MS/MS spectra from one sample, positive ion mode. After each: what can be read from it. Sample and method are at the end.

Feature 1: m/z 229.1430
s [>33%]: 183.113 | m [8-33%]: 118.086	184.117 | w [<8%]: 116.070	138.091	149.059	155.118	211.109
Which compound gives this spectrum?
Ion formula probably C12H21O4+. This spectrum alone may not be enough to confirm it. Much of the strong signal is not assigned to this ion. Retention time: 1.4 min.

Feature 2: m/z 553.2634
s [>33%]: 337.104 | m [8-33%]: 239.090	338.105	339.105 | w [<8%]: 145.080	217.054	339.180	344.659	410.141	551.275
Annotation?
Ion formula probably C28H41O11+. This ion alone may not settle the call. Much of the strong signal is not assigned to this ion. Retention time: 2.7 min.

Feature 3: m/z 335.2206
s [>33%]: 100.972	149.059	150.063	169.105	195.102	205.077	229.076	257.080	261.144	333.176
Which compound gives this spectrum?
Ion formula probably C18H32NaO4+. This ion alone may not settle the call. Retention time: 3.2 min.

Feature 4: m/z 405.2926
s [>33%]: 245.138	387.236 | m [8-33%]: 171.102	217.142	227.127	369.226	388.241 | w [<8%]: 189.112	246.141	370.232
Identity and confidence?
Ion formula probably C23H42NaO4+. This spectrum alone may not be enough to confirm it. Much of the strong signal is not assigned to this ion. Retention time: 4.1 min.

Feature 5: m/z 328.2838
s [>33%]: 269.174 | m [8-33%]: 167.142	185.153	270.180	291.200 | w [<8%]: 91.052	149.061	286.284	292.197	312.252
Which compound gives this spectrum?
Ion formula probably C19H38NO3+. Retention time: 4.3 min.

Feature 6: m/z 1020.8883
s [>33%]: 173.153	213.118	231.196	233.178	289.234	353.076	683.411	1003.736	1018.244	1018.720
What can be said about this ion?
Ion formula probably C66H118NO6+. This scan alone may not settle the call. Retention time: 8.2 min.

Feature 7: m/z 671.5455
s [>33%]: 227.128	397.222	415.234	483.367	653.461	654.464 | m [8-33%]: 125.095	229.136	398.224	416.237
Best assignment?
Ion formula probably C39H75O8+. This ion alone may not settle the call. Much of the strong signal is not assigned to this ion. Retention time: 8.3 min.

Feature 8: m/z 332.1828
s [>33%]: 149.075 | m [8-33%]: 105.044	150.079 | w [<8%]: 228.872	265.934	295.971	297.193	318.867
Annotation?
Ion formula probably C19H26NO4+. This scan alone may not settle the call. Much of the strong signal is not assigned to this ion. Retention time: 10.0 min.

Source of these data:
Organism: Homo sapiens
Acquired on: maXis
Preparation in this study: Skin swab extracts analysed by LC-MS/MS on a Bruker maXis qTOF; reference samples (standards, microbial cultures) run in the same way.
Run details: material: skin swab
Project: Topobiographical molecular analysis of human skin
